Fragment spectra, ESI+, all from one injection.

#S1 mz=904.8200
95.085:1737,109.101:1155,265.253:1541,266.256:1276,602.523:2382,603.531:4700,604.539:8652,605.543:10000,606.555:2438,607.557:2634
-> Ion formula probably C57H108NO6+. The selected precursor is its M+2 isotope peak. RT = 1698 s

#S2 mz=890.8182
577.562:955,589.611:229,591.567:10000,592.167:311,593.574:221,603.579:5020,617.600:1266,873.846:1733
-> Ion formula probably C56H108NO6+. RT = 1703 s

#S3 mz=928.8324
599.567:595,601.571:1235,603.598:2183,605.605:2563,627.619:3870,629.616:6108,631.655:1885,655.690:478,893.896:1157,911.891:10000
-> Ion formula probably C59H110NO6+. RT = 1703 s

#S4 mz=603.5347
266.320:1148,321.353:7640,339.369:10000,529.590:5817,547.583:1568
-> Ion formula probably C39H71O4+. RT = 1689 s

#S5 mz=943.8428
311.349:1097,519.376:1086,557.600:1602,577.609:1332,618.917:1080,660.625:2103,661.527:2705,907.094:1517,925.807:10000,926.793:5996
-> Ion formula probably C59H111N2O6+. Another ion of the same compound would help confirm this. RT = 1691 s

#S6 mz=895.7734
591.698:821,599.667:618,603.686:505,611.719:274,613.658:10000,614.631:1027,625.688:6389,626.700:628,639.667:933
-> Ion formula C56H104NaO6+; adduct and structure open. This scan alone may not settle the call. RT = 1708 s

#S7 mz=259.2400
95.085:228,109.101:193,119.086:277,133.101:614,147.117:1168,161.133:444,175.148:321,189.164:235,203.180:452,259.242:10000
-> By mass alone: 109.101 C8H13+, 95.085 C7H11+. Formula: undetermined. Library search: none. RT = 1715 s

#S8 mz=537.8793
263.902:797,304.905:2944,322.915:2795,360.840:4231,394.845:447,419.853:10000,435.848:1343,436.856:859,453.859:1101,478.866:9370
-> Likely inorganic or metal-containing ion. RT = 1705 s

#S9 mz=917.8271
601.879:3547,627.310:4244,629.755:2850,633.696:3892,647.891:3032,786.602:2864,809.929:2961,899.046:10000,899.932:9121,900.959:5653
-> Ion formula probably C57H109N2O6+. Another ion of the same compound would help confirm this. Some main peaks are unassigned, so the spectrum may be mixed. RT = 1691 s

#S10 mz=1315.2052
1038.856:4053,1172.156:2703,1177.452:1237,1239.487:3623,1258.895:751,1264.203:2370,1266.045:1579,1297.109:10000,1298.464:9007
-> Ion formula C90H156NO4+; adduct and structure open. Another ion of the same compound would help confirm this. RT = 1712 s

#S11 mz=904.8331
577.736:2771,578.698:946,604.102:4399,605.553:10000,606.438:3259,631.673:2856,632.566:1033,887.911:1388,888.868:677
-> Ion C57H110NO6+, likely [M+NH4]+ of C57H106O6; structure open. RT = 1721 s

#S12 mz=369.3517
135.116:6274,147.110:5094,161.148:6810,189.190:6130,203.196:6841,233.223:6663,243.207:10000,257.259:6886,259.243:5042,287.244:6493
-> Ion formula probably C27H45+. This scan alone may not settle the call. Some main peaks are unassigned, so the spectrum may be mixed. RT = 1705 s

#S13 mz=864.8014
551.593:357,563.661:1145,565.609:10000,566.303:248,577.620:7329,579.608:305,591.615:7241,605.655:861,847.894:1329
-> Ion formula C54H106NO6+; adduct and structure open. This scan alone may not settle the call. RT = 1708 s

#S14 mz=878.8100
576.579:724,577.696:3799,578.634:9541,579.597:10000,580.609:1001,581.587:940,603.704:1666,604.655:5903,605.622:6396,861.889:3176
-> Ion formula probably C55H106NO6+. The selected precursor is its M+2 isotope peak. RT = 1699 s

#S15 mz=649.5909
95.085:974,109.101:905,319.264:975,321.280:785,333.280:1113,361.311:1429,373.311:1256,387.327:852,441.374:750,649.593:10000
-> A weak lead: CE 18:2, C45H76O2, [M+H]+. RT = 1717 s.
Assigned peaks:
- 649.593: C45H77O2+ (precursor)
- 441.374: C30H49O2+
- 387.327: C26H43O2+
- 373.311: C25H41O2+
- 361.311: C24H41O2+
- 333.280: C22H37O2+
- 321.280: C21H37O2+
- 319.264: C21H35O2+
- 109.101: C8H13+
- 95.085: C7H11+

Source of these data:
Species: Homo sapiens
Mass spectrometer: LTQ Velos ETD
Method: LC-MS/MS lipidomics positive mode
Clinical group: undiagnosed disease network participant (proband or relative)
Material: blood plasma
Study: Undiagnosed Disease Network Study Results, Plasma lipidomics and metabolomics
